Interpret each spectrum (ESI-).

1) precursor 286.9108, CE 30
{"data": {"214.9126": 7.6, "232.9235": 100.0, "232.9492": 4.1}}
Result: Reads as inorganic or metal-containing ion. This scan alone may not settle the call. Confidence 0.73. RT = 367 s

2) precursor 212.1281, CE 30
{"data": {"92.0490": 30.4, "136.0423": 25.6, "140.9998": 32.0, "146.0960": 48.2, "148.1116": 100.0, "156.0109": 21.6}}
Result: Neutral losses: CH2O2 + H2O to 148.1116. The spectrum may be mixed. RT = 367 s

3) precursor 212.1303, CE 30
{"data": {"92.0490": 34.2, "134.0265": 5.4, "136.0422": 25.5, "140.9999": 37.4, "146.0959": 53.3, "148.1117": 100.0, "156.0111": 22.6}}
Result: No confident match or formula. The spectrum may be mixed. RT = 367 s

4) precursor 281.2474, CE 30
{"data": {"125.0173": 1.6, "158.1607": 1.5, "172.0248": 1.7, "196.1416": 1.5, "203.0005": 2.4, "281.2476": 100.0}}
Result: Best ion formula, uncertain: C18H33O2-. This scan alone may not settle the call. RT = 368 s

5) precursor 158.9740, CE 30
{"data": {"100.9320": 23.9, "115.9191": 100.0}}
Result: Reads as inorganic or metal-containing ion. Confidence 0.80. RT = 368 s

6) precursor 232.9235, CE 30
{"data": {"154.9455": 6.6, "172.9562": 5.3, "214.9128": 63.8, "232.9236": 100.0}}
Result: Reads as inorganic or metal-containing ion. Confidence 0.80. RT = 369 s

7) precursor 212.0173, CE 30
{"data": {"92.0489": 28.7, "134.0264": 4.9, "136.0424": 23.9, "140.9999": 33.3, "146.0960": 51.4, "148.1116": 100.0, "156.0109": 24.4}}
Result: Not annotated. The spectrum may be mixed. RT = 369 s

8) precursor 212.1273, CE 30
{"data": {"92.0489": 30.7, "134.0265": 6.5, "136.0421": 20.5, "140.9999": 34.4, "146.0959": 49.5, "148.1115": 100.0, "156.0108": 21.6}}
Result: Not annotated. The spectrum may be mixed. RT = 369 s

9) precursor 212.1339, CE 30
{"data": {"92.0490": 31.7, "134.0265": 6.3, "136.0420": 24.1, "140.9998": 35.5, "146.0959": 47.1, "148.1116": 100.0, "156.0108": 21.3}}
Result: No annotation. The spectrum may be mixed. RT = 369 s

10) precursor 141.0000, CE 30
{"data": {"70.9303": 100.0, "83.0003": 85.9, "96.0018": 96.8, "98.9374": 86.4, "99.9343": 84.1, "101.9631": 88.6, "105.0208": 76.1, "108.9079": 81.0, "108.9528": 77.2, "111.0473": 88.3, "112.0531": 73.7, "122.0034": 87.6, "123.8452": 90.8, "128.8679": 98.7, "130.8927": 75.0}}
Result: Reads as inorganic or metal-containing ion. Confidence 0.65. The spectrum may be mixed. RT = 370 s

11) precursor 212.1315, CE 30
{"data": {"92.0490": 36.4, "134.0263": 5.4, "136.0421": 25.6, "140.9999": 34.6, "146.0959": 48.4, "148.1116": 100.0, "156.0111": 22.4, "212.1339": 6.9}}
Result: Not annotated. The spectrum may be mixed. RT = 370 s

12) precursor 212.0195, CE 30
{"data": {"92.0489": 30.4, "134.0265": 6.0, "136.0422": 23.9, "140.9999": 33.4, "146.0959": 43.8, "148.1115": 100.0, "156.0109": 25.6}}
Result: Not annotated. The spectrum may be mixed. RT = 370 s

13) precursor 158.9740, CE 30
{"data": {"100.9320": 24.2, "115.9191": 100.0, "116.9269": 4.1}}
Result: Reads as inorganic or metal-containing ion. Confidence 0.80. RT = 371 s

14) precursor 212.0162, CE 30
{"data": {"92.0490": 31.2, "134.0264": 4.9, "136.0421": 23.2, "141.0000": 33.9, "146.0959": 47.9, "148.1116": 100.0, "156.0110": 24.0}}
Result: No confident match or formula. The spectrum may be mixed. RT = 371 s

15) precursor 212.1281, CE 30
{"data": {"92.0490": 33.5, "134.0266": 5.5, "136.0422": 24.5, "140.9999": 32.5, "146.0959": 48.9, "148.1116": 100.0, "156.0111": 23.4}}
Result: Neutral losses: CH2O2 + H2O to 148.1116. The spectrum may be mixed. RT = 371 s

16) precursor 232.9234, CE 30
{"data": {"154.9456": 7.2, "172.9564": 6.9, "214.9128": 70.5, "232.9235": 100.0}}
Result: Reads as inorganic or metal-containing ion. Confidence 0.80. RT = 371 s

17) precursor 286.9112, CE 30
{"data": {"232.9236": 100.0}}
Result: Reads as inorganic or metal-containing ion. Confidence 0.80. RT = 372 s

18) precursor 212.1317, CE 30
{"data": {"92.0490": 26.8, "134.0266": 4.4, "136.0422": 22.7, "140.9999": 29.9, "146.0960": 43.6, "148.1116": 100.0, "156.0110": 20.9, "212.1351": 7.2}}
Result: No confident match or formula. The spectrum may be mixed. RT = 372 s

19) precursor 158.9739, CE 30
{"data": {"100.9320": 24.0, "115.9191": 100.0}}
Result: Reads as inorganic or metal-containing ion. Confidence 0.80. RT = 373 s

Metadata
Species: Homo sapiens
Acquired on: Thermo Q Exactive Plus Orbitrap
Study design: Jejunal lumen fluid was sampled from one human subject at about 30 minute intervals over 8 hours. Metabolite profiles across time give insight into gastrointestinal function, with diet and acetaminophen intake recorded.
Method: CSH, negative mode
Time: time point 20
Material: jejunum lumen supernatant
Run details: factor: Time point 20
Project: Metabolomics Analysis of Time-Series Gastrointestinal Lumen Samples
